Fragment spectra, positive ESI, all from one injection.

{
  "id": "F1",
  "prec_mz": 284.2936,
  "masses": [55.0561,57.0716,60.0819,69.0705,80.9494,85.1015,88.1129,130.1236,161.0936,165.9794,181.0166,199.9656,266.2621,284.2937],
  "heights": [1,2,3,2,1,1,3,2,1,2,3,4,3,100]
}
Best ion formula, uncertain: C18H38NO+. This scan alone may not settle the call. tR 3.1 min.

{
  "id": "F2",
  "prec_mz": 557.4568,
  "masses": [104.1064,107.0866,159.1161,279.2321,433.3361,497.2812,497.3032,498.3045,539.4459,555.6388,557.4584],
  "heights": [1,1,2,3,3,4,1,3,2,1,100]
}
Best ion formula, uncertain: C36H61O4+. tR 2.4 min.

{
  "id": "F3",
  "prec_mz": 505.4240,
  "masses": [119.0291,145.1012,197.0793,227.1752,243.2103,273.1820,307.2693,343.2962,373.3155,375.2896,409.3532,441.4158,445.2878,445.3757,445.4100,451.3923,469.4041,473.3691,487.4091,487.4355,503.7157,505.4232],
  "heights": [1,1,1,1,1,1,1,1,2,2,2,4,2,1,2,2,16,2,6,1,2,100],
  "ann": ["","C11H13+","","","C18H27+","","","","","C24H39O3+","","","","","","C32H51O+ (3 H2O lost)","C32H53O2+ (2 H2O lost)","","","","","C32H57O4+ (precursor)"]
}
Best ion formula, uncertain: C32H57O4+. tR 3.0 min.

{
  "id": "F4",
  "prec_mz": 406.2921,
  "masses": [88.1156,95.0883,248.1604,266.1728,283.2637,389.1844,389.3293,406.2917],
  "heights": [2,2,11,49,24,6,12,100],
  "ann": ["","","C13H23NNaO2+","C13H25NNaO3+","C18H35O2+","","","C22H41NNaO4+ (precursor)"]
}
Best ion formula, uncertain: C22H41NNaO4+. tR 3.1 min.

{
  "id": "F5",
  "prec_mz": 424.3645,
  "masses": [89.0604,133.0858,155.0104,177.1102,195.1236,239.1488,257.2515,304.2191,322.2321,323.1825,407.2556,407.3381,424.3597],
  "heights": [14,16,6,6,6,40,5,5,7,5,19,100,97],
  "ann": ["","","","","C8H19O5+","C10H23O6+","","","","","","C22H47O6+ (NH3 lost)","C22H50NO6+ (precursor)"]
}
Likely Laureth-5, CCCCCCCCCCCCOCCOCCOCCOCCOCCO or a close isomer (C22H46O6, [M+NH4]+). tR 1.8 min.
Structure candidates for C22H46O6 [M+NH4]+, most likely first: Laureth-5, CCCCCCCCCCCCOCCOCCOCCOCCOCCO, p=0.74; CCCCCCCCCCC(C)OCCOCCOCCOCCOCCO, p=0.04; not listed, p=0.22

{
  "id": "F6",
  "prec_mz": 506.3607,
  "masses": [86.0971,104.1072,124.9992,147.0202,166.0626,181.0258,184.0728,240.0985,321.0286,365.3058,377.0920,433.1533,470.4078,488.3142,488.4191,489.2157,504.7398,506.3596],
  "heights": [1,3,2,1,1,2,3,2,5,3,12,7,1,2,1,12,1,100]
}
Best ion formula, uncertain: C26H53NO6P+. tR 2.1 min.

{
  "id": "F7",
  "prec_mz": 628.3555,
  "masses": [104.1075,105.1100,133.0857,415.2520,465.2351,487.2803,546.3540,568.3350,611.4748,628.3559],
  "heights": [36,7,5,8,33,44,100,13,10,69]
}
Losses from the precursor: C2H4O2 to 568.3350. Small ions: 104.1075 C5H14NO+. Commonly read as 104.1075 (choline), though other structures fit. Formula: undetermined. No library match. tR 2.4 min.

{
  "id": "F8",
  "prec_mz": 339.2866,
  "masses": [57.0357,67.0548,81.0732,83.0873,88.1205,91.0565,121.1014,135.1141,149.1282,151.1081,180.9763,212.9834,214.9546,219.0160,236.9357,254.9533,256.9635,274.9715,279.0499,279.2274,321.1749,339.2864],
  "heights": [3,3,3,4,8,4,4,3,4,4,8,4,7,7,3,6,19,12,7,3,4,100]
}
Small ions: 149.1282 C6H17N2O2+, 121.1014 C9H13+, 67.0548 C5H7+. Formula: undetermined. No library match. tR 3.0 min.

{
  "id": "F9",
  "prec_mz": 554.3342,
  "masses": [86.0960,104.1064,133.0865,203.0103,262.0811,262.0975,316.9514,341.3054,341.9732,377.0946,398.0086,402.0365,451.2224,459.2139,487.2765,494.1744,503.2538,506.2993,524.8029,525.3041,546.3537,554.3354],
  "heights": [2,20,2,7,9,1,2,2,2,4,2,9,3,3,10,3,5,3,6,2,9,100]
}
Small ions: 133.0865 C6H13O3+, 104.1064 C5H14NO+, 86.0960 C5H12N+. Commonly read as 104.1064 (choline), though other structures fit. Formula: undetermined. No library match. tR 2.4 min.

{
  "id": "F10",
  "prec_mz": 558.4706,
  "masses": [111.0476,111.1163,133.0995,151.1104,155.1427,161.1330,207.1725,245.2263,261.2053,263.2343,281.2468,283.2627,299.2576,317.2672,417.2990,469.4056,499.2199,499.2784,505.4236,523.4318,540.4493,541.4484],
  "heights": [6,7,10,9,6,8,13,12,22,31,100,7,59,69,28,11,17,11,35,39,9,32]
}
Losses from the precursor: H2O + NH3 to 523.4318. Ranked ion formulas (unconfirmed): C32H64NO6+ (67% of fragment height). The first would be C32H60O6 as [M+NH4]+. Assuming C32H64NO6+: fragments: 541.4484 C32H61O6+, 523.4318 C32H59O5+, 505.4236 C32H57O4+, 469.4056 C32H53O2+, 317.2672 C18H37O4+, 299.2576 C18H35O3+, 283.2627 C18H35O2+, 281.2468 C18H33O2+, 261.2053 C14H29O4+, 245.2263 C18H29+, 161.1330 C12H17+, 155.1427 C10H19O+, 111.1163 C8H15+. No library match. tR 1.9 min.

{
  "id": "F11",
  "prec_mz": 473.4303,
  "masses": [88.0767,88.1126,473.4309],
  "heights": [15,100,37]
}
Small ions: 88.1126 C5H14N+. Ranked ion formulas (unconfirmed): C27H57N2O4+ (60% of fragment height). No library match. tR 3.1 min.

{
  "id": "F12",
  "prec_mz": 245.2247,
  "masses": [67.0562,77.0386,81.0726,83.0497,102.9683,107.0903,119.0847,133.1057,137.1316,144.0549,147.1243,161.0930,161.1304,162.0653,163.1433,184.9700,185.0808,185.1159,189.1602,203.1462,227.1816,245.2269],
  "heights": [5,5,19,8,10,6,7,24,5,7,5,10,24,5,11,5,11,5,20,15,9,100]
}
Best ion formula, uncertain: C18H29+. This ion alone may not settle the call. tR 2.3 min.

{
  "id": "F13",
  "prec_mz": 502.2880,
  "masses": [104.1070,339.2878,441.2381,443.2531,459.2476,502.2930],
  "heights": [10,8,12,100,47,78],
  "ann": ["C5H14NO+","","C21H39NaO6P+ (C2H7NO lost)","","C21H41NaO7P+ (C2H5N lost)","C23H46NNaO7P+ (precursor)"]
}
Likely the lipid LPE 18:1 (C23H46NO7P, [M+Na]+). tR 1.9 min.

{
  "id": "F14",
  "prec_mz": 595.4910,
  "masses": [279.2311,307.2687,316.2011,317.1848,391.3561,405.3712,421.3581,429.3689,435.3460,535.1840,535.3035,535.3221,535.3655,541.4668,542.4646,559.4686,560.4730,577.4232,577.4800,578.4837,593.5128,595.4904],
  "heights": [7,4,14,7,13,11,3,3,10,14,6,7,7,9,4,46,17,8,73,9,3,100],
  "ann": ["C18H31O2+","","C20H28O3+•","","C26H47O2+","C27H49O2+","","","C27H47O4+","","","","","","","C36H63O4+ (2 H2O lost)","","","C36H65O5+ (H2O lost)","","","C36H67O6+ (precursor)"]
}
Ion C36H67O6+, likely [M+H]+ of C36H66O6; structure open. This scan alone may not settle the call. tR 2.2 min.

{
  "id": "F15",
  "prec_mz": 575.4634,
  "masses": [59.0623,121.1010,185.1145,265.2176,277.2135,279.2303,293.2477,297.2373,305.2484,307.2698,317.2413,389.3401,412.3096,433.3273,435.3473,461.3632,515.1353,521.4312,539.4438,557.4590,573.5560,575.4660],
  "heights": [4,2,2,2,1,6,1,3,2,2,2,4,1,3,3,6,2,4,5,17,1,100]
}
Best ion formula, uncertain: C36H63O5+. This scan alone may not settle the call. tR 1.9 min.

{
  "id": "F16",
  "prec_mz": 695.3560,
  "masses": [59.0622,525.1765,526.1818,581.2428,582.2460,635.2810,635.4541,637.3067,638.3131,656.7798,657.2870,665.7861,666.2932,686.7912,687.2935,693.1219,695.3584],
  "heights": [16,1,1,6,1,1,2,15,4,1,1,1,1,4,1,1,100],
  "ann": ["","C25H35O8P2+","","C29H43O8P2+","","","","C33H51O8P2+ (C2H6N2 lost)","C33H52O8P2+•","","","","","","","","C35H57N2O8P2+ (precursor)"]
}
Best ion formula, uncertain: C35H57N2O8P2+. This ion alone may not settle the call. tR 2.6 min.

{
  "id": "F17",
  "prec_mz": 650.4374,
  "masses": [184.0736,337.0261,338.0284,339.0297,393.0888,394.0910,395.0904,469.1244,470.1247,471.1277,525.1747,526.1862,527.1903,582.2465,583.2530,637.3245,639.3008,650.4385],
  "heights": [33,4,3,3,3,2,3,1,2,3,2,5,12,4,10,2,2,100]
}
Likely the lipid PC 25:1;O (C33H64NO9P, [M+H]+). tR 2.6 min.

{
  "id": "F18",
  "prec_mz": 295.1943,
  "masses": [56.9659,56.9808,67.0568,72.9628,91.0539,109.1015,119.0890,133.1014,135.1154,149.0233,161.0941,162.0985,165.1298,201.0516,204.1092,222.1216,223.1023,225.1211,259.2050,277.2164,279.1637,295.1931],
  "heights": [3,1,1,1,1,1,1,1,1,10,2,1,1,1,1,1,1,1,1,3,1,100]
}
Small ions: 133.1014 C10H13+, 109.1015 C8H13+, 91.0539 C7H7+. Formula: undetermined. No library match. tR 2.3 min.

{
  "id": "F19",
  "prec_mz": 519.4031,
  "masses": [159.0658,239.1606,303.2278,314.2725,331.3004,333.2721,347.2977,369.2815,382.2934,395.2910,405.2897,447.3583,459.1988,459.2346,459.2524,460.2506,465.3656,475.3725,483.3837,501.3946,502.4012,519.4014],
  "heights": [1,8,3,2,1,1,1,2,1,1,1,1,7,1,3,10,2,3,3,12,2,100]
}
Losses from the precursor: 2 H2O to 483.3837. Formula: undetermined. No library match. tR 2.3 min.

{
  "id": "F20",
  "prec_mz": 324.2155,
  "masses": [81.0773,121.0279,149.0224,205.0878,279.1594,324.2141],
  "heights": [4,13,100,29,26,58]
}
Ranked ion formulas (unconfirmed): C18H30NO4+ (68% of fragment height). The first would be C18H29NO4 as [M+H]+. Assuming C18H30NO4+: assigned ions: 279.1594 C16H23O4+, 149.0224 C8H5O3+, 121.0279 C7H5O2+. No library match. tR 3.0 min.

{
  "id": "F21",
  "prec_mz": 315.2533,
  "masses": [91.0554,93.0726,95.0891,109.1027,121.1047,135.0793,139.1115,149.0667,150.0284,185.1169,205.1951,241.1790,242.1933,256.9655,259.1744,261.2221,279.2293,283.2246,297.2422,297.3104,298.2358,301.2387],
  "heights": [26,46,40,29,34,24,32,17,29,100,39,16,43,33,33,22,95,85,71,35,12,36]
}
Losses from the precursor: H2O to 297.2422, 3 H2O to 261.2221. Formula: undetermined. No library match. tR 2.4 min.

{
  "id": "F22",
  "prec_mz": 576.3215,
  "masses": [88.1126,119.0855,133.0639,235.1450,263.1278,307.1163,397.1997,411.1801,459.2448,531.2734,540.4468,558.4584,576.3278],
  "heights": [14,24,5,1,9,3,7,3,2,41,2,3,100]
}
Small ions: 119.0855 C9H11+, 88.1126 C5H14N+. Formula: undetermined. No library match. tR 2.2 min.

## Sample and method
Sample origin: Homo sapiens
Preparation in this study: Serum lipid extraction.
Material: serum
Method: LC-QTOF positive mode
Clinical group: benign multiple sclerosis
Study: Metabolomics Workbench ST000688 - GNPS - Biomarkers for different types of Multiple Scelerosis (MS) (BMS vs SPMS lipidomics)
